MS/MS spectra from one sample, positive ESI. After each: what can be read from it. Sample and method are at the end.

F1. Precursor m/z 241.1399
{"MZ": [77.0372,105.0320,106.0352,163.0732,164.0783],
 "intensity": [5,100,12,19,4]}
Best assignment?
Tentative formulas, best first: C8H21N2O6+, score 0.34. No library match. Retention 273 s.

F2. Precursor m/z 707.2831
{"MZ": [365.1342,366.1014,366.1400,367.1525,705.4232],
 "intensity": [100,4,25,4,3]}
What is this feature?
Tentative formulas, best first: C42H43O10+, score 0.10. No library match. Retention 399 s.

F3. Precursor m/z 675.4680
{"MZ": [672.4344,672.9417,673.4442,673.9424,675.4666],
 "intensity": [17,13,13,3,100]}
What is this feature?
Tentative composition C34H68NaO11+. Retention 502 s.

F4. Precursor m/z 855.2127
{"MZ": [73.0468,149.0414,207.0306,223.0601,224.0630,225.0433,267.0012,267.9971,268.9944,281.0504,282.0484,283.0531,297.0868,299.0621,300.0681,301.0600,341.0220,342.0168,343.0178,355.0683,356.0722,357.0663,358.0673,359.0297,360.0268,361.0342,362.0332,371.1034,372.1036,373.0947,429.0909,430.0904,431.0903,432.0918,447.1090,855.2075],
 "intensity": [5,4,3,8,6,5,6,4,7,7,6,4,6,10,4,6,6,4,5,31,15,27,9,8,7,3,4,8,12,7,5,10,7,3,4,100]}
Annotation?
Formula: undetermined. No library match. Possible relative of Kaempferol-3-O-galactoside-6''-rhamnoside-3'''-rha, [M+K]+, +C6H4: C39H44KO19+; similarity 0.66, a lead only. Retention 633 s.

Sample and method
Species: Homo sapiens
Instrument: maXis
Treatment: before probiotic supplement
Method: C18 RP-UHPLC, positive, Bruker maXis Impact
Clinical group: pregnant
Material: vaginal swab
Project: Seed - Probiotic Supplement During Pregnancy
